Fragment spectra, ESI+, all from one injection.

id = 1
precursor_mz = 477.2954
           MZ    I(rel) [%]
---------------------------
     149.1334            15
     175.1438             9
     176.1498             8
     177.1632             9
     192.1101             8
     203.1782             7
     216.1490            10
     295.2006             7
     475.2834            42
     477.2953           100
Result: Ion formula probably C29H42NaO4+. This ion alone may not settle the call. tR 6.3 min.

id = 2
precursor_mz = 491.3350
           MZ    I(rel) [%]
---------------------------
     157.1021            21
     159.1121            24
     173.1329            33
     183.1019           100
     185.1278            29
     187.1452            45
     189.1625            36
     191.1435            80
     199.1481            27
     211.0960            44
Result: Ion formula probably C29H47O6+. Estimated probability 0.53. tR 4.3 min.
Peak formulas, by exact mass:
- m/z 173.1329 C13H17+
- m/z 183.1019 C10H15O3+
- m/z 189.1625 C14H21+
- m/z 191.1435 C13H19O+
- m/z 199.1481 C15H19+
- m/z 211.0960 C11H15O4+

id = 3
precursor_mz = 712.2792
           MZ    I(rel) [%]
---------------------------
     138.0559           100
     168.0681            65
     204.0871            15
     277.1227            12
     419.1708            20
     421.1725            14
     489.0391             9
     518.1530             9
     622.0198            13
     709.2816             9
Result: Ion formula probably C28H46N3O18+. A better scan would help confirm this. tR 1.0 min.

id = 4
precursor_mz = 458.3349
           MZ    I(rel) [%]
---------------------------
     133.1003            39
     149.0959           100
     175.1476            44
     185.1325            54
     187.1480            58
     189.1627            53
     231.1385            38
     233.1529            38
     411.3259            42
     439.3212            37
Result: Composition C29H45O4+; not identified further. What was isolated is the M+1 isotope of that ion. Estimated probability 0.97. tR 6.4 min.

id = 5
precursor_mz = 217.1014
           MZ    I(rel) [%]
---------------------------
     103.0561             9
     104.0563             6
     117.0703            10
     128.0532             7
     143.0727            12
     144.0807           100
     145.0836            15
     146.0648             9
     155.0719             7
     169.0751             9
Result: No confident match or formula. tR 1.3 min.

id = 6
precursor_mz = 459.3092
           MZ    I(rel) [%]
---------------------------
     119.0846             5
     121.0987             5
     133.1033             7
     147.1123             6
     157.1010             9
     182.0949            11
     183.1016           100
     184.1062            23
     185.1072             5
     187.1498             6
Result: Fragments with one fitting formula: 157.1010 C12H13+, 147.1123 C6H15N2O2+, 119.0846 C9H11+. tR 5.1 min.

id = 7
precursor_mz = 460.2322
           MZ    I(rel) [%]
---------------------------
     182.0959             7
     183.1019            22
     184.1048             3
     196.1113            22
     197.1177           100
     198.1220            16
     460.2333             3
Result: Unknown. tR 4.4 min.

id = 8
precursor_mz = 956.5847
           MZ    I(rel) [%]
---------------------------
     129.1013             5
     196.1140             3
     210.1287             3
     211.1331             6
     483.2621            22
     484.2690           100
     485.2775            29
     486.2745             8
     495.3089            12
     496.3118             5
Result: Ion formula probably C46H89N2O14P2+. What was isolated is the M+1 isotope of that ion. Estimated probability 0.56. tR 6.1 min.

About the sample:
Organism: Mus musculus
MS platform: impact
Study design: Mouse caecum tissue extracts were profiled by untargeted LC-MS/MS to study metabolites linked to intestinal FXR agonism and colon cancer. Runs include healthy caecum samples, colorectal cancer samples, solvent blanks, wash runs and standard mixes.
This injection: extract: methanol-water (1:1); health: healthy; method: C18 RP-UHPLC, Bruker Maxis Impact, positive ESI; material: caecum tissue
Dataset: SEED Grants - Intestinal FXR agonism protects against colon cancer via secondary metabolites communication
